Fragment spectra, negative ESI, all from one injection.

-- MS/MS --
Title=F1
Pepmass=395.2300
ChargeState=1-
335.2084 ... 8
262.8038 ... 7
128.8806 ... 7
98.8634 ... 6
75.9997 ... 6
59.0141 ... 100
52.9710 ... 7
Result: Ranked ion formulas (unconfirmed): C18H35O9- 0.54. If C18H35O9-: fragments: 335.2084 C16H31O7-, 59.0141 C2H3O2-. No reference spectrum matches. tR 16.7 min. CE 40.

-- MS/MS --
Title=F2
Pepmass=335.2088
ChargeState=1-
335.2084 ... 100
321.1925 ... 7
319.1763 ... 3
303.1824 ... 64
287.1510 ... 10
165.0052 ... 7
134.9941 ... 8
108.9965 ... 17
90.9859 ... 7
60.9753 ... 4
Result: Losses from the precursor: CH4O to 303.1824. Ranked ion formulas (unconfirmed): C16H31O7- 0.80. The first would be C16H32O7 as [M-H]-. If C16H31O7-: assigned ions: 321.1925 C15H29O7-, 319.1763 C15H27O7-, 303.1824 C15H27O6-, 287.1510 C14H23O6-, 165.0052 C4H5O7-, 134.9941 C3H3O6-. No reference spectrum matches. tR 16.7 min. CE 40.

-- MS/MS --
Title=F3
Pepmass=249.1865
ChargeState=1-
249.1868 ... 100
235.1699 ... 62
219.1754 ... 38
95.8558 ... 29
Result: The ion is C16H25O2-. tR 16.7 min. CE 40.

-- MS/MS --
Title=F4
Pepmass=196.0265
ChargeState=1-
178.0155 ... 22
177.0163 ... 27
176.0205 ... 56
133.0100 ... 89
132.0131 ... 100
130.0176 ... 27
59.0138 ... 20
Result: Losses from the precursor: H2O to 178.0155, HF to 176.0205. No formula scored well. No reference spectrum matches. tR 16.7 min. CE 40.

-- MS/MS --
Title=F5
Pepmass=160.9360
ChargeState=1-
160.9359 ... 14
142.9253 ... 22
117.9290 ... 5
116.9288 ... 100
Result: Likely inorganic or metal-containing ion. (p = 0.80). tR 16.7 min. CE 40.

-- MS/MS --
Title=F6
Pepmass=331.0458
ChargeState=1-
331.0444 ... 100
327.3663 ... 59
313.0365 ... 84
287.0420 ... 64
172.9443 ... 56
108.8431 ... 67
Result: Tentative composition C16H16BrN2O-. tR 16.7 min. CE 40.

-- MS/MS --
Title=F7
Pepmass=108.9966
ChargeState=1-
108.9969 ... 29 [precursor]
94.9810 ... 21 [CH3O3S-]
76.9703 ... 100 [CHO2S-]
60.9752 ... 7 [CHOS-]
Result: C2H5O3S-; most likely C2H6O3S as [M-H]-. No structure assigned. This scan alone may not settle the call. (p = 0.81). tR 16.7 min. CE 40.
Ranked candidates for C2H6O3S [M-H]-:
  C=S(=O)(O)OC (18%)
  Methyl methanesulfonate, COS(C)(=O)=O (4%)
  other (78%)

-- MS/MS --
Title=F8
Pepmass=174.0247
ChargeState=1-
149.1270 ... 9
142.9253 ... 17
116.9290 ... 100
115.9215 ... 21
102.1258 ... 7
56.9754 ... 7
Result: Likely inorganic or metal-containing ion. (p = 0.80). tR 16.7 min. CE 40.

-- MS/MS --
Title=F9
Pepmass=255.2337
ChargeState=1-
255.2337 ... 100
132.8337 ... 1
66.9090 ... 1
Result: Tentative composition C16H31O2-. This scan alone may not settle the call. tR 16.8 min. CE 40.

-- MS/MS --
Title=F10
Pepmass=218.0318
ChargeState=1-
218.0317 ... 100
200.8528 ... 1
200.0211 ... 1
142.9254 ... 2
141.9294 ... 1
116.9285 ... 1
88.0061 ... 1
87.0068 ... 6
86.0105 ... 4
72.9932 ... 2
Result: Likely inorganic or metal-containing ion. This scan alone may not settle the call. (p = 0.78). tR 16.8 min. CE 40.

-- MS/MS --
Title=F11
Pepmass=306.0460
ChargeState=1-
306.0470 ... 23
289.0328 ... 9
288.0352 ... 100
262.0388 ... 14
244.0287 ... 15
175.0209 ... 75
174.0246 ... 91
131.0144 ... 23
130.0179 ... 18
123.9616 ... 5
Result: Losses from the precursor: H2O to 288.0352. Ranked ion formulas (unconfirmed): C13H10FN3O3P- 0.59. The first would be C13H11FN3O3P as [M-H]-. If C13H10FN3O3P-: fragment formulas: 262.0388 C11H9N3O3P-, 123.9616 CFNO3P-. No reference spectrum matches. tR 16.8 min. CE 40.

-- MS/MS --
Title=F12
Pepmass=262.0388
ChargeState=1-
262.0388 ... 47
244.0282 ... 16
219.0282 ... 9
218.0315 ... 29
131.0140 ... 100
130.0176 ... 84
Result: Likely metal adduct ion. (p = 0.60). tR 16.8 min. CE 40.

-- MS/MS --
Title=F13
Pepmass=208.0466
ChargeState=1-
177.9682 ... 15
162.9570 ... 12
80.9533 ... 10
59.0141 ... 100 [C2H3O2-]
Result: Tentative composition C6H10NO7-. (p = 0.62). tR 16.8 min. CE 40.

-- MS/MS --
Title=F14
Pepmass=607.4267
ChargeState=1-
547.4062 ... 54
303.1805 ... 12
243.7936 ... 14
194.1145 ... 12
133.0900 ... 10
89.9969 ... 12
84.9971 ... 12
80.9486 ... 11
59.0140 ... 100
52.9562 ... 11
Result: Losses from the precursor: C2H4O2 to 547.4062. No formula scored well. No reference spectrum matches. tR 16.8 min. CE 40.

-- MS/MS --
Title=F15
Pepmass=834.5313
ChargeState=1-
784.5593 ... 35
779.3867 ... 41
747.4876 ... 59
419.2587 ... 44 [C21H40O6P-]
302.2738 ... 45
283.2653 ... 100 [C18H35O2-]
242.0049 ... 38
152.9958 ... 71 [C3H6O5P-]
78.9594 ... 61 [O3P-]
63.9304 ... 39
Result: C46H77NO10P-; most likely C46H78NO10P as [M-H]-. No structure assigned. Class: Glycerophospholipids. (p = 0.80). tR 16.8 min. CE 40.

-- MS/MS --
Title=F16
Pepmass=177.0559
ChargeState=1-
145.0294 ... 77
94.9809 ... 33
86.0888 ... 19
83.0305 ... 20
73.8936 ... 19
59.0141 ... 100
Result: Losses from the precursor: CH4O to 145.0294. No formula scored well. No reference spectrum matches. tR 16.9 min. CE 40.

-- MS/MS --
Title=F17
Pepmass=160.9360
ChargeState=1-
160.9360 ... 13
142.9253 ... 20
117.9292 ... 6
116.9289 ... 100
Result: Likely inorganic or metal-containing ion. (p = 0.80). tR 16.9 min. CE 40.

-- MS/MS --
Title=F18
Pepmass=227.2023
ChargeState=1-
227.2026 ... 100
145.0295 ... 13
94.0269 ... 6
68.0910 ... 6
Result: The ion is C14H27O2-. tR 16.9 min. CE 40.

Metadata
Species: Mus musculus
Acquired on: Thermo Q Exactive HF hybrid Orbitrap
Genotype: FMR1 knockout
Material: anterior cingulate cortex
Run details: sample source: Anterior Cingulate Cortex; treatment: KO; chromatography: Reversed phase; Thermo Hypersil GOLD aQ (100 x 2.1mm,1.9um)
Dataset: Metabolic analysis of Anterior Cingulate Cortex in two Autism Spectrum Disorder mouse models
